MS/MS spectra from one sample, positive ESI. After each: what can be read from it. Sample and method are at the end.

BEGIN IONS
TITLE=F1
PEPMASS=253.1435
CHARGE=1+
253.1435 14 C14H21O4+ (precursor)
235.1696 27
217.1590 45
207.1382 17 C13H19O2+
199.1483 51
197.0809 10 C10H13O4+
187.1482 19
177.1275 13 C12H17O+
173.1327 83 C13H17+
171.1170 13 C13H15+
161.1327 11 C12H17+
161.0962 20 C11H13O+
159.1170 100 C12H15+
157.1014 37 C12H13+
149.0599 13 C9H9O2+
147.1170 28 C11H15+
145.1013 11 C11H13+
143.0857 25 C11H11+
133.1013 30 C10H13+
131.0857 13 C10H11+
121.1013 15 C9H13+
119.0857 31 C9H11+
107.0856 15 C8H11+
105.0700 15 C8H9+
95.0857 17 C7H11+
93.0700 15 C7H9+
85.0650 10 C5H9O+
81.0701 9 C6H9+
END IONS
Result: C14H21O4+; most likely C14H20O4 as [M+H]+. No structure assigned. RT 8.1 min.

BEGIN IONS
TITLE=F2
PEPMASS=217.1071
217.1069 73 C10H17O5+ (precursor)
199.1482 15
199.1120 3
199.0962 10 C10H15O4+
173.1324 13
173.0810 89 C8H13O4+
171.1170 8
161.0964 3
159.1171 27
157.1013 16
155.0704 100 C8H11O3+
147.1172 5
143.0856 8
133.1008 3
131.0857 4
129.0547 21 C6H9O3+
127.0756 6 C7H11O2+
119.0857 4 C9H11+
111.0442 60 C6H7O2+
105.0699 5 C8H9+
101.0598 14 C5H9O2+
95.0856 4
93.0702 3
89.0598 8 C4H9O2+
85.0651 4 C5H9O+
85.0288 3
83.0494 16 C5H7O+
80.9481 8
END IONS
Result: C10H17O5+; most likely C10H16O5 as [M+H]+. No structure assigned. RT 8.1 min.
Candidates, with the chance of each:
- 29% Lactone G (AA-DEG), O=C1CCCCC(=O)OCCOCCO1 as [M+H]+
- 5% bis(2-hydroxyethyl) hexanedioate, O=C(CCCCC(=O)OCCO)OCCO as [M+H-H2O]+
- 66% not listed

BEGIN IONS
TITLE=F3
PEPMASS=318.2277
237.1479 7 C14H21O3+
209.1182 6
183.1026 22
174.1208 18
173.1369 96
173.1177 21 C9H17O3+
172.1334 100 C9H18NO2+
169.0858 8 C9H13O3+
165.0916 10 C10H13O2+
163.0754 14 C10H11O2+
156.1107 12
155.1072 18 C9H15O2+
142.1228 63 C8H16NO+
141.0914 9 C8H13O2+
137.0963 5 C9H13O+
125.0962 29 C8H13O+
123.0804 5 C8H11O+
121.0649 5 C8H9O+
110.1047 6
109.1011 16 C8H13+
106.0865 7 C4H12NO2+
105.0338 6 C7H5O+
103.0393 12 C4H7O3+
99.0442 13 C5H7O2+
97.1014 24 C7H13+
95.0860 5 C7H11+
83.0858 10 C6H11+
81.0702 7 C6H9+
END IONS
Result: Tentative composition C16H32NO5+. RT 8.2 min.

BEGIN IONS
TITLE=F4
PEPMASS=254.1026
237.1487 3
237.0759 4 C12H13O5+
236.1725 2
236.1364 3
219.1380 2
218.1623 2
208.1416 30
207.1380 2
198.0844 15
197.0809 6 C10H13O4+
180.0737 7
179.0700 2
174.1358 2
163.0759 3
160.1204 2
152.0791 2
150.0631 6
149.0597 2
149.0235 100 C8H5O3+
128.0786 3
127.0754 2
115.0753 4 C6H11O2+
109.0648 2
105.0334 2
97.0649 3
89.0598 34 C4H9O2+
87.0441 3
85.0650 2
END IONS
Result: Tentative composition C12H16NO5+. RT 8.1 min.

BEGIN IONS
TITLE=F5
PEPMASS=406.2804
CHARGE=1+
389.1813 100
371.1835 3
345.1562 10
343.1905 3
325.1807 3
261.1336 6 C12H21O6+
217.1071 21 C10H17O5+
199.0972 2
187.0967 3
173.0811 32 C8H13O4+
161.0956 2
155.0704 90 C8H11O3+
129.0548 2
127.0756 5 C7H11O2+
123.0805 2
115.0755 21 C6H11O2+
113.0600 3
111.0440 13 C6H7O2+
109.1014 3
101.0597 3
99.0442 11 C5H7O2+
97.0651 4
95.0493 2
89.0600 3
87.0444 2
83.0858 3
83.0495 7 C5H7O+
81.0702 4
END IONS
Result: Ion formula C20H40NO7+; adduct and structure open. This ion alone may not settle the call. RT 7.8 min.

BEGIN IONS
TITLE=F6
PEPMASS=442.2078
361.2004 6
327.2005 12
217.1070 6 C10H17O5+
193.0493 13 C10H9O4+
187.0967 51 C9H15O4+
177.1126 18 C8H17O4+
175.0971 7 C8H15O4+
169.1225 22 C10H17O2+
155.0710 14 C8H11O3+
153.0914 15 C9H13O2+
151.1114 7 C10H15O+
149.0232 8 C8H5O3+
143.1070 7 C8H15O2+
143.0708 9 C7H11O3+
133.0861 63 C6H13O3+
131.0704 12 C6H11O3+
129.0546 6 C6H9O3+
125.0963 6 C8H13O+
123.1170 9 C9H15+
115.0754 14 C6H11O2+
111.0443 10 C6H7O2+
99.0805 12 C6H11O+
99.0442 8 C5H7O2+
95.0493 11 C6H7O+
89.0599 100 C4H9O2+
87.0443 70 C4H7O2+
83.0858 21 C6H11+
81.0701 12 C6H9+
END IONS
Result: C21H32NO9+; most likely C21H28O9 as [M+NH4]+. No structure assigned. RT 7.8 min.

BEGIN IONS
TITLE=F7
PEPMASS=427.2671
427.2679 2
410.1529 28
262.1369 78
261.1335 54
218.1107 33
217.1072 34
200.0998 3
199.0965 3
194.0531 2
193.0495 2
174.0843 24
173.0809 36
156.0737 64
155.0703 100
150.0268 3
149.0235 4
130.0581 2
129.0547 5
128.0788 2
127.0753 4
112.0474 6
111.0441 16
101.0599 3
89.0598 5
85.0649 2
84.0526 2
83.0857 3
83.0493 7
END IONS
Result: Low-mass fragments fit 173.0809 C8H13O4+, 155.0703 C8H11O3+, 111.0441 C6H7O2+, 89.0598 C4H9O2+, 83.0493 C5H7O+. No confident formula. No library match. RT 8.5 min.

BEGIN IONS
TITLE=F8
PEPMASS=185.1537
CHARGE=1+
185.1537 69 C11H21O2+ (precursor)
167.1436 8 C11H19O+
162.0076 7
161.9698 6
149.1327 49 C11H17+
143.9971 5
139.9883 3
132.9669 7
125.0963 4 C8H13O+
123.1169 27 C9H15+
121.1013 24 C9H13+
117.9798 18
116.9720 12
115.9643 9
114.9564 13
111.0808 6 C7H11O+
109.1013 100 C8H13+
107.0857 39 C8H11+
102.9705 5
97.1014 10 C7H13+
97.0648 3
95.0857 11 C7H11+
93.0700 31 C7H9+
85.0650 22 C5H9O+
84.9599 26
83.0857 10 C6H11+
81.0702 27 C6H9+
79.0545 7 C6H7+
END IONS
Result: C11H21O2+; most likely C11H20O2 as [M+H]+. No structure assigned. RT 7.7 min.

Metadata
Instrument: Q Exactive
Study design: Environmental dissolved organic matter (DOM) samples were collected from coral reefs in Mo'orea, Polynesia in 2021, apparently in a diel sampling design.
Run type: blank
Title: Moorea2021 Diel PearlJam Recharge
Accession: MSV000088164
